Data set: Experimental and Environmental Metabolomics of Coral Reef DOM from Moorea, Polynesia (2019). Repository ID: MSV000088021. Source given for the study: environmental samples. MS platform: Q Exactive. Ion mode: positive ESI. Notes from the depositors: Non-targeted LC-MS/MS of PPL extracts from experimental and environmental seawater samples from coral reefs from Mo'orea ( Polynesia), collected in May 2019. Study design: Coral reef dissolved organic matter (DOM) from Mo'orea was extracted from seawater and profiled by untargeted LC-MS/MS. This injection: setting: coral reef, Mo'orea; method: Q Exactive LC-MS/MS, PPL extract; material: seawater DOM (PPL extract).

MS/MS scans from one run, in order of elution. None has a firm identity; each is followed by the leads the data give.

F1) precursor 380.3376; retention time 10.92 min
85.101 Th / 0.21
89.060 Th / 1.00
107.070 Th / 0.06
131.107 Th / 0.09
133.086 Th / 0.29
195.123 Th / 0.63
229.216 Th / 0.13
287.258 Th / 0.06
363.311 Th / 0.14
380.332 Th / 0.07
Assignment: [M+NH4]+ of C20H42O5; probably 3,6,9,12-Tetraoxatetracosan-1-ol, CCCCCCCCCCCCOCCOCCOCCOCCO or a near isomer. Class: Organooxygen compounds.
Fragment ions: m/z 85.101 C6H13+ | m/z 107.070 C4H11O3+ | m/z 131.107 C7H15O2+ | m/z 195.123 C8H19O5+ | m/z 287.258 C17H35O3+ (loss of C3H11NO2) | m/z 363.311 C20H43O5+ (loss of NH3)
Structure candidates for C20H42O5 [M+NH4]+, most likely first: 3,6,9,12-Tetraoxatetracosan-1-ol, CCCCCCCCCCCCOCCOCCOCCOCCO (81%) | 2-[2-[2-[2-(3-methylundecoxy)ethoxy]ethoxy]ethoxy]ethanol, CCCCCCCCC(C)CCOCCOCCOCCOCCO (6%) | not listed (13%)

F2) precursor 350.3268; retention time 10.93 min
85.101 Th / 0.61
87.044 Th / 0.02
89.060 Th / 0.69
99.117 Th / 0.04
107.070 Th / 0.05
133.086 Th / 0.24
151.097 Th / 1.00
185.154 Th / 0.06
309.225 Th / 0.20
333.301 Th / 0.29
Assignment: Tentatively 2-[2-(2-tridecoxyethoxy)ethoxy]ethanol, CCCCCCCCCCCCCOCCOCCOCCO or a related isomer (C19H40O4, [M+NH4]+).
Fragment ions: m/z 85.101 C6H13+ | m/z 107.070 C4H11O3+ | m/z 151.097 C6H15O4+ | m/z 185.154 C11H21O2+ | m/z 333.301 C19H41O4+ (loss of NH3)
Structure candidates for C19H40O4 [M+NH4]+, most likely first: 2-[2-(2-tridecoxyethoxy)ethoxy]ethanol, CCCCCCCCCCCCCOCCOCCOCCO (57%) | not listed (43%)

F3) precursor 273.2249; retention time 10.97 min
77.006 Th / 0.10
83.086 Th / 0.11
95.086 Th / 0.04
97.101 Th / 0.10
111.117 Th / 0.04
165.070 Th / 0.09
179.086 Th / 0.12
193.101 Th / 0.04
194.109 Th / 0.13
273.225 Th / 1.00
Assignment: C16H33OS+; most likely C16H32OS as [M+H]+. No structure assigned. A better scan would help confirm this.
Fragment ions: m/z 77.006 C2H5OS+ | m/z 83.086 C6H11+ | m/z 95.086 C7H11+ | m/z 97.101 C7H13+ | m/z 111.117 C8H15+ | m/z 273.225 C16H33OS+ precursor

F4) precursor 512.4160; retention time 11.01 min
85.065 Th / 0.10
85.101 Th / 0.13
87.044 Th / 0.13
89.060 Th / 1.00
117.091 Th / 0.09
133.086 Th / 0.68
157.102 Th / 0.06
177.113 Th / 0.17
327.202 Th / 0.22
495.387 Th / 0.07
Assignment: Tentatively Dodecylheptaglycol, CCCCCCCCCCCCOCCOCCOCCOCCOCCOCCOCCO or a related isomer (C26H54O8, [M+NH4]+).
Fragment ions: m/z 85.065 C5H9O+ | m/z 85.101 C6H13+ | m/z 87.044 C4H7O2+ | m/z 89.060 C4H9O2+ | m/z 117.091 C6H13O2+ | m/z 133.086 C6H13O3+ | m/z 157.102 C12H13+ | m/z 177.113 C8H17O4+ | m/z 327.202 C14H31O8+
Structure candidates for C26H54O8 [M+NH4]+, most likely first: Dodecylheptaglycol, CCCCCCCCCCCCOCCOCCOCCOCCOCCOCCOCCO (68%) | not listed (32%)

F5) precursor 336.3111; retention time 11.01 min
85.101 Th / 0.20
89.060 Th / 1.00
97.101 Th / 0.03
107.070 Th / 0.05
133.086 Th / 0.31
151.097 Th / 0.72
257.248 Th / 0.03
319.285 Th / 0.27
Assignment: [M+NH4]+ of C18H38O4; probably Triethylene Glycol Monododecyl Ether, CCCCCCCCCCCCOCCOCCOCCO or a near isomer.
Fragment ions: m/z 85.101 C6H13+ | m/z 107.070 C4H11O3+ | m/z 151.097 C6H15O4+ | m/z 319.285 C18H39O4+ (loss of NH3)
Structure candidates for C18H38O4 [M+NH4]+, most likely first: Triethylene Glycol Monododecyl Ether, CCCCCCCCCCCCOCCOCCOCCO (72%) | 2-[2-[2-(10-methylundecoxy)ethoxy]ethoxy]ethanol, CC(C)CCCCCCCCCOCCOCCOCCO (6%) | 2-[2-[2-(3-methylundecoxy)ethoxy]ethoxy]ethanol, CCCCCCCCC(C)CCOCCOCCOCCO (5%) | 2-[2-[2-(9-methylundecoxy)ethoxy]ethoxy]ethanol, CCC(C)CCCCCCCCOCCOCCOCCO (4%) | 2-[2-[2-(5-methylundecoxy)ethoxy]ethoxy]ethanol, CCCCCCC(C)CCCCOCCOCCOCCO (3%) | not listed (10%)

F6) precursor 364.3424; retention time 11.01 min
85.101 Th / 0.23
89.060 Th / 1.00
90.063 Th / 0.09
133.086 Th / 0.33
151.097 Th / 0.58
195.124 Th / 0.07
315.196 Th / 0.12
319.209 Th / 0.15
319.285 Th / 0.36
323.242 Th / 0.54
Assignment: Tentatively 2-[2-(2-tetradecoxyethoxy)ethoxy]ethanol, CCCCCCCCCCCCCCOCCOCCOCCO or a related isomer (C20H42O4, [M+NH4]+).
Fragment ions: m/z 85.101 C6H13+ | m/z 151.097 C6H15O4+ | m/z 319.285 C18H39O4+ (loss of C2H7N)
Structure candidates for C20H42O4 [M+NH4]+, most likely first: 2-[2-(2-tetradecoxyethoxy)ethoxy]ethanol, CCCCCCCCCCCCCCOCCOCCOCCO (22%) | not listed (78%)

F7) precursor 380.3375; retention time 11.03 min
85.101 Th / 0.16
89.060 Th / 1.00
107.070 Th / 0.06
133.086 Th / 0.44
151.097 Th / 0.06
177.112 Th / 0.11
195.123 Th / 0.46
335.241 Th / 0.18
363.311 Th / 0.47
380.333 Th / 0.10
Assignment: [M+NH4]+ of C20H42O5; probably 3,6,9,12-Tetraoxatetracosan-1-ol, CCCCCCCCCCCCOCCOCCOCCOCCO or a near isomer.
Fragment ions: m/z 85.101 C6H13+ | m/z 107.070 C4H11O3+ | m/z 151.097 C6H15O4+ | m/z 195.123 C8H19O5+ | m/z 363.311 C20H43O5+ (loss of NH3)
Structure candidates for C20H42O5 [M+NH4]+, most likely first: 3,6,9,12-Tetraoxatetracosan-1-ol, CCCCCCCCCCCCOCCOCCOCCOCCO (83%) | 2-[2-[2-[2-(3-methylundecoxy)ethoxy]ethoxy]ethoxy]ethanol, CCCCCCCCC(C)CCOCCOCCOCCOCCO (6%) | not listed (11%)

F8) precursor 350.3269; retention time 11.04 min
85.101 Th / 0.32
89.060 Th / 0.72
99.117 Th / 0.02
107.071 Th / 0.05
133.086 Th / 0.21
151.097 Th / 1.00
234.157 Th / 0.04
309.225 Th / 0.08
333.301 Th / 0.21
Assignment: Tentatively 2-[2-(2-tridecoxyethoxy)ethoxy]ethanol, CCCCCCCCCCCCCOCCOCCOCCO or a related isomer (C19H40O4, [M+NH4]+).
Fragment ions: m/z 85.101 C6H13+ | m/z 107.071 C4H11O3+ | m/z 151.097 C6H15O4+ | m/z 333.301 C19H41O4+ (loss of NH3)
Structure candidates for C19H40O4 [M+NH4]+, most likely first: 2-[2-(2-tridecoxyethoxy)ethoxy]ethanol, CCCCCCCCCCCCCOCCOCCOCCO (57%) | not listed (43%)
